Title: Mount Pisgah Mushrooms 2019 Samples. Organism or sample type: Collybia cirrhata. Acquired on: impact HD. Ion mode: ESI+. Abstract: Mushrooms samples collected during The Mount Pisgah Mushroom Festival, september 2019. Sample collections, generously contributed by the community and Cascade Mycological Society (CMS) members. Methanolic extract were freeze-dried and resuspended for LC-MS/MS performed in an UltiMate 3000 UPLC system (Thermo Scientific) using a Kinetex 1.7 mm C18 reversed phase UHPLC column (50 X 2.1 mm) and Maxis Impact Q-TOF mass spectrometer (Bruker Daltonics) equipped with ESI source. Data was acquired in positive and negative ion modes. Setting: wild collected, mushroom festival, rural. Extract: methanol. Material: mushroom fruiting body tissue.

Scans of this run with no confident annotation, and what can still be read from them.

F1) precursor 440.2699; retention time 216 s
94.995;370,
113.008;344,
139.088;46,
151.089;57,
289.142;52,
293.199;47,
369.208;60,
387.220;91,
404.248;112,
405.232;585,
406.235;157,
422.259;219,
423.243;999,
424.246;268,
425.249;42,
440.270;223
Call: Losses from the precursor: NH3 to 423.243, H2O to 422.259, H2O + NH3 to 405.232, 2 H2O to 404.248. Formula candidates: C20H42NO7S+ (score 0.45, explains 65%). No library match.

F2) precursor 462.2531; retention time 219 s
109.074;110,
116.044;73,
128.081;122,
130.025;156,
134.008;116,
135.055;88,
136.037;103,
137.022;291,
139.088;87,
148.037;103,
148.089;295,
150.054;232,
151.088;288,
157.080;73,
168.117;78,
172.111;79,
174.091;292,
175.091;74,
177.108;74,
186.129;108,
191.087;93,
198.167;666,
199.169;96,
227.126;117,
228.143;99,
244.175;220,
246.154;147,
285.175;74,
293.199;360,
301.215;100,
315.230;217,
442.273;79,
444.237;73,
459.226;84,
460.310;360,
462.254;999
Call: By mass alone: 172.111 C12H14N+, 128.081 C5H10N3O+. No formula scored well. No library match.

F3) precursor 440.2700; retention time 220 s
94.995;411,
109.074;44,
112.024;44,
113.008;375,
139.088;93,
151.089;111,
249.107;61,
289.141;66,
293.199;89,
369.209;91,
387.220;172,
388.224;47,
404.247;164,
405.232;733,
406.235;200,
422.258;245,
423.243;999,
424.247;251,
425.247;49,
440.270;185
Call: Losses from the precursor: NH3 to 423.243, H2O to 422.258, H2O + NH3 to 405.232, 2 H2O to 404.247. Formula candidates: C20H42NO7S+ (score 0.40, explains 70%). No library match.

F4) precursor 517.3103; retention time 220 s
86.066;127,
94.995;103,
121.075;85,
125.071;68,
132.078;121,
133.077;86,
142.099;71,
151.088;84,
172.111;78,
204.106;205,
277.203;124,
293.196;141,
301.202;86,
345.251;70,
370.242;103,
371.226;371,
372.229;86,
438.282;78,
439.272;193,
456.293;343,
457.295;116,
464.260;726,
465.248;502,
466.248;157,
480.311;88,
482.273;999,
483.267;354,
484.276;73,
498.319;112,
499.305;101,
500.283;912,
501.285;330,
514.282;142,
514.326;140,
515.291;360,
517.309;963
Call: Losses from the precursor: NH3 to 500.283, H2O + NH3 to 482.273. By mass alone: 172.111 C12H14N+, 125.071 C6H9N2O+. No formula scored well. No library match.

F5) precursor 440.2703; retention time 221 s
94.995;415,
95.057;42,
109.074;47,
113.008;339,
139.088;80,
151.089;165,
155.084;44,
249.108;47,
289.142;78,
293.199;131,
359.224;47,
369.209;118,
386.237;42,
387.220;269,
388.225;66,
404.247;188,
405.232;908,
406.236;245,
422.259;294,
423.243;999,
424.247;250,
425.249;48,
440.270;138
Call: Losses from the precursor: NH3 to 423.243, H2O to 422.259, H2O + NH3 to 405.232, 2 H2O to 404.247. Formula candidates: C20H42NO7S+ (score 0.30, explains 70%). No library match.

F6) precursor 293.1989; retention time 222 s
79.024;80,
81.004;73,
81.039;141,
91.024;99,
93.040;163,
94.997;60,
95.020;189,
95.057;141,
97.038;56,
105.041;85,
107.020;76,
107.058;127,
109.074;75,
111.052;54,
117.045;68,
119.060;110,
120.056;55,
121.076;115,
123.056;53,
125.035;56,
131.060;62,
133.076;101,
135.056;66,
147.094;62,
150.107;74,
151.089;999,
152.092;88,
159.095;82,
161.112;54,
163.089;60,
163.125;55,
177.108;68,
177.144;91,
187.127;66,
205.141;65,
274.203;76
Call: By mass alone: 133.076 C8H9N2+, 131.060 C8H7N2+, 123.056 C6H7N2O+, 121.076 C7H9N2+, 119.060 C7H7N2+, 117.045 C7H5N2+. No formula scored well. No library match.

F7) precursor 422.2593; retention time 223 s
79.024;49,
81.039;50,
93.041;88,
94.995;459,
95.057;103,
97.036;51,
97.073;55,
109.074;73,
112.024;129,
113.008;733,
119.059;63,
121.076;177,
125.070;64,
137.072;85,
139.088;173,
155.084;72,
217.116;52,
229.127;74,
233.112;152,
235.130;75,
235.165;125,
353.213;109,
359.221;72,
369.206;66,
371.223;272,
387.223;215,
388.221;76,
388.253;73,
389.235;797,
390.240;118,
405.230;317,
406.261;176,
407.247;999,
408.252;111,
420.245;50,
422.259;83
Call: Losses from the precursor: NH3 to 405.230, H2O + NH3 to 387.223. By mass alone: 121.076 C7H9N2+. Formula candidates: C20H40NO6S+ (score 0.15, explains 62%). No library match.

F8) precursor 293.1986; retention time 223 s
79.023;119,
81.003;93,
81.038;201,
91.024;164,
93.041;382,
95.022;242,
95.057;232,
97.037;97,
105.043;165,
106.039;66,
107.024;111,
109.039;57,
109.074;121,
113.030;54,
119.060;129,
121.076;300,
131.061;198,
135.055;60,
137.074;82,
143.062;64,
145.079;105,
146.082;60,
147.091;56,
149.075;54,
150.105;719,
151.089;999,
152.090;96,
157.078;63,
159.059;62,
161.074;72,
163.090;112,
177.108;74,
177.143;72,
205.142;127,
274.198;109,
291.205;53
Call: By mass alone: 147.091 C9H11N2+, 121.076 C7H9N2+, 119.060 C7H7N2+. No formula scored well. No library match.

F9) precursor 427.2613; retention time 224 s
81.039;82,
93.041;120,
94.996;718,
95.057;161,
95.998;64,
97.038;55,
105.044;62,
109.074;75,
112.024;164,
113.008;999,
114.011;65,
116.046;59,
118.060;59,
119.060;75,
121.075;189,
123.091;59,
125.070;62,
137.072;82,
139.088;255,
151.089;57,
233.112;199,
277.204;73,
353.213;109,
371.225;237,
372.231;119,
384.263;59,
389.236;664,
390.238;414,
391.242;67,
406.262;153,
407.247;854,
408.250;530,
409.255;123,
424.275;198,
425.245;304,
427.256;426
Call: By mass alone: 123.091 C7H11N2+, 119.060 C7H7N2+, 105.044 C6H5N2+. No formula scored well. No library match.

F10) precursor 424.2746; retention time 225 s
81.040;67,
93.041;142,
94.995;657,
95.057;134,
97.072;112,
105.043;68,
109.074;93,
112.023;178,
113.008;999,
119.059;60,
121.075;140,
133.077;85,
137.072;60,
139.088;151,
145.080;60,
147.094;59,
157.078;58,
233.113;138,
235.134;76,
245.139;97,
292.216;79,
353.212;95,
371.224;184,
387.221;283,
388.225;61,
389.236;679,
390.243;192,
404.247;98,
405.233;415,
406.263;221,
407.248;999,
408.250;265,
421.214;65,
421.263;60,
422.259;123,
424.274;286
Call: Losses from the precursor: NH3 to 407.248, H2O to 406.263, H2O + NH3 to 389.236. Formula candidates: C20H42NO6S+ (score 0.18, explains 62%). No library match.

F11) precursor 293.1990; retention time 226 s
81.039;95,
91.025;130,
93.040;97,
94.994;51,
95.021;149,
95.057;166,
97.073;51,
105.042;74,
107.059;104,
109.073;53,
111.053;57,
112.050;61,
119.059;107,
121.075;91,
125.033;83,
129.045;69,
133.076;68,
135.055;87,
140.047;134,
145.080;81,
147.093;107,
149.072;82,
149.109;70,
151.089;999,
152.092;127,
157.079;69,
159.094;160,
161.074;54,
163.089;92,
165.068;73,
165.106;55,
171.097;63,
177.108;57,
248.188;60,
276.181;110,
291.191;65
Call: By mass alone: 133.076 C8H9N2+, 129.045 C8H5N2+, 121.075 C7H9N2+. No formula scored well. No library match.

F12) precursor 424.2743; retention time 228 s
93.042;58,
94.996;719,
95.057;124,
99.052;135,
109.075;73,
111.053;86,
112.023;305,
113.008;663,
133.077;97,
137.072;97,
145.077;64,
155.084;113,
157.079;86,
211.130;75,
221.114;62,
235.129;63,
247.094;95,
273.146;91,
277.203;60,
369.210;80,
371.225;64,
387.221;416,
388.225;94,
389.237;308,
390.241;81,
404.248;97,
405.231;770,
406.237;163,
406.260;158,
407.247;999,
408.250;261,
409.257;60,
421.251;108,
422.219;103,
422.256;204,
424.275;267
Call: Losses from the precursor: NH3 to 407.247, H2O + NH3 to 389.237. Formula candidates: C20H42NO6S+ (score 0.20, explains 53%). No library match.

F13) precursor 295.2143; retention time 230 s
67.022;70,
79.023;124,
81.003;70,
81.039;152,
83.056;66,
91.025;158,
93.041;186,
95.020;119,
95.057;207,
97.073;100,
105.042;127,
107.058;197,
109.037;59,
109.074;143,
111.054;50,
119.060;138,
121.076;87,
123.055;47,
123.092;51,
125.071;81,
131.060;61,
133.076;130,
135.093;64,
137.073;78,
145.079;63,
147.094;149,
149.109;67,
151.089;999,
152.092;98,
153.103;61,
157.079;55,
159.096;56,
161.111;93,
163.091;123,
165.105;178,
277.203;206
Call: Losses from the precursor: H2O to 277.203. By mass alone: 133.076 C8H9N2+, 131.060 C8H7N2+, 125.071 C6H9N2O+, 123.092 C7H11N2+, 121.076 C7H9N2+, 119.060 C7H7N2+. No formula scored well. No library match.

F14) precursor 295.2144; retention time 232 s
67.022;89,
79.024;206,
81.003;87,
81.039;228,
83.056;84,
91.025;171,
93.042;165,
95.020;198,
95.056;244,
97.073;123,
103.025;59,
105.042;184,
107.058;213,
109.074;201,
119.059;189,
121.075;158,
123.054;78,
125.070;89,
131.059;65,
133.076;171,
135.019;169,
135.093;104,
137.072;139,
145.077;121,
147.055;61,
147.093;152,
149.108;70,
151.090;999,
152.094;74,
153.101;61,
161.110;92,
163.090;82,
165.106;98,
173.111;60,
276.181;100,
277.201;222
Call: By mass alone: 133.076 C8H9N2+, 121.075 C7H9N2+. No formula scored well. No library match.

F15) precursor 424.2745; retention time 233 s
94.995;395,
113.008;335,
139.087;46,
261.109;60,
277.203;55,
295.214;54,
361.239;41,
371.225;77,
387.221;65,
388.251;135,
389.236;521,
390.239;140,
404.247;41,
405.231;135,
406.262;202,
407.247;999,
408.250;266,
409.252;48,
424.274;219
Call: Losses from the precursor: NH3 to 407.247, H2O to 406.262, H2O + NH3 to 389.236, 2 H2O to 388.251. Formula candidates: C20H42NO6S+ (score 0.18, explains 68%). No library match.

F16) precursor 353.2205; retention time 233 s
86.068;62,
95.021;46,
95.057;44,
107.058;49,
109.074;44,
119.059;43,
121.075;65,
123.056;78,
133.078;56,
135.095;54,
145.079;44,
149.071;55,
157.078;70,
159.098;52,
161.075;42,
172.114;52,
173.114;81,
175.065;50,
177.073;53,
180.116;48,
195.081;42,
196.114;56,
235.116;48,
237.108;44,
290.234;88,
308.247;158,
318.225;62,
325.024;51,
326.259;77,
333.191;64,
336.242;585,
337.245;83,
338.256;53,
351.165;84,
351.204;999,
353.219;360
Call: Best ion formula, uncertain: C20H30N2NaO2+. A better scan would help confirm this.
